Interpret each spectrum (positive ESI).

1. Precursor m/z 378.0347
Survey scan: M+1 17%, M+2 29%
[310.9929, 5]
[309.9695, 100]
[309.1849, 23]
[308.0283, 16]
Reads as inorganic or metal-containing ion. This scan alone may not settle the call. (p = 0.78). Observed at 9.2 min. Energy setting: 35.

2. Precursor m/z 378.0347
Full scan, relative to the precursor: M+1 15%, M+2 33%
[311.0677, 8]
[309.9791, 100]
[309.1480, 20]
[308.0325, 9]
Reads as inorganic or metal-containing ion. This scan alone may not settle the call. (p = 0.78). Observed at 9.3 min. Energy setting: 35.

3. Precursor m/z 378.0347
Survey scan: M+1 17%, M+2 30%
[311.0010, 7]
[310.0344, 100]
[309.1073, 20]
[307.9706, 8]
Reads as inorganic or metal-containing ion. This scan alone may not settle the call. (p = 0.78). Observed at 9.1 min. Energy setting: 35.

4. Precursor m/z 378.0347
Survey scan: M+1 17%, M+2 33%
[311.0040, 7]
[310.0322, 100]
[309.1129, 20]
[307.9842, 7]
Reads as inorganic or metal-containing ion. This scan alone may not settle the call. (p = 0.78). Observed at 9.0 min. Energy setting: 35.

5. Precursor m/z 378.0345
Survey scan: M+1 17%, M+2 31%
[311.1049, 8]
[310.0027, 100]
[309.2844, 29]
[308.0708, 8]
Reads as inorganic or metal-containing ion. This scan alone may not settle the call. (p = 0.78). Observed at 9.1 min. Energy setting: 35.

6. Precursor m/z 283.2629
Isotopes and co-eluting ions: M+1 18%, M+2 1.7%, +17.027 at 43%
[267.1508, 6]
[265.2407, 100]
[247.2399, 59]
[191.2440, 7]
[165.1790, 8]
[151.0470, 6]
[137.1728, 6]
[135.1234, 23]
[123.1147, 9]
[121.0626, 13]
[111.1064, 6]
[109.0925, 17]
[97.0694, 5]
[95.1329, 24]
Best ion formula, uncertain: C18H35O2+. The call may need more than this one scan. Some main peaks are unassigned, so the spectrum may be mixed. Observed at 9.0 min. Energy setting: 35.

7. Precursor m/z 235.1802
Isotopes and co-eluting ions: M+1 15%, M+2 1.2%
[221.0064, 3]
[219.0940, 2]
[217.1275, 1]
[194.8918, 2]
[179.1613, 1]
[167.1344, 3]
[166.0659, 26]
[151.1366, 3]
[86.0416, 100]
Best ion formula, uncertain: C14H23N2O+. Some main peaks are unassigned, so the spectrum may be mixed. Observed at 9.0 min. Energy setting: 35.

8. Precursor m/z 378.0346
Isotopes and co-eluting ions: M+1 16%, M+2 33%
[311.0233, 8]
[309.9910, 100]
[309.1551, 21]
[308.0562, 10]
Reads as inorganic or metal-containing ion. This scan alone may not settle the call. (p = 0.78). Observed at 9.3 min. Energy setting: 35.

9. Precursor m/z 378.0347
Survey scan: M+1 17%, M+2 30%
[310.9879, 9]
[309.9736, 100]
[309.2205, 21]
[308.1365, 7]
Reads as inorganic or metal-containing ion. This scan alone may not settle the call. (p = 0.78). Observed at 8.9 min. Energy setting: 35.

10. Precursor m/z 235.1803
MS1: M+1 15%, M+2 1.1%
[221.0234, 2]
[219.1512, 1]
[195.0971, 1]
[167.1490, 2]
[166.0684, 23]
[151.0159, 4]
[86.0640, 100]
Best ion formula, uncertain: C14H23N2O+. Some main peaks are unassigned, so the spectrum may be mixed. Observed at 9.0 min. Energy setting: 35.

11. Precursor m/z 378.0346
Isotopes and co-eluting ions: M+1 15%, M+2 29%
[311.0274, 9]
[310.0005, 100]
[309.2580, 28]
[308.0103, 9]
Reads as inorganic or metal-containing ion. This scan alone may not settle the call. (p = 0.78). Observed at 9.1 min. Energy setting: 35.

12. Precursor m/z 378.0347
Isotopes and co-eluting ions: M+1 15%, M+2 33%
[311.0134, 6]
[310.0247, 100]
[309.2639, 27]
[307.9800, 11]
Reads as inorganic or metal-containing ion. This scan alone may not settle the call. (p = 0.78). Observed at 9.2 min. Energy setting: 35.

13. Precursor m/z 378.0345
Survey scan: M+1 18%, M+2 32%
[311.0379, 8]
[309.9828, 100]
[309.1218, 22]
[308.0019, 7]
Reads as inorganic or metal-containing ion. This scan alone may not settle the call. (p = 0.78). Observed at 9.0 min. Energy setting: 35.

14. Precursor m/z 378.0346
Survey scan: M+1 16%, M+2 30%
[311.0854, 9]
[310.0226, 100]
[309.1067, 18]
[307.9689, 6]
Reads as inorganic or metal-containing ion. This scan alone may not settle the call. (p = 0.78). Observed at 9.2 min. Energy setting: 35.

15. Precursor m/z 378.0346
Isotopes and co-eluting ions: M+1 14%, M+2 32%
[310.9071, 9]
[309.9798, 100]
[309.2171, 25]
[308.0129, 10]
Reads as inorganic or metal-containing ion. (p = 0.80). Observed at 9.0 min. Energy setting: 35.

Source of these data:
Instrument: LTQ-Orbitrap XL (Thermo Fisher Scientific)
Sample: blank or medium control
Dataset: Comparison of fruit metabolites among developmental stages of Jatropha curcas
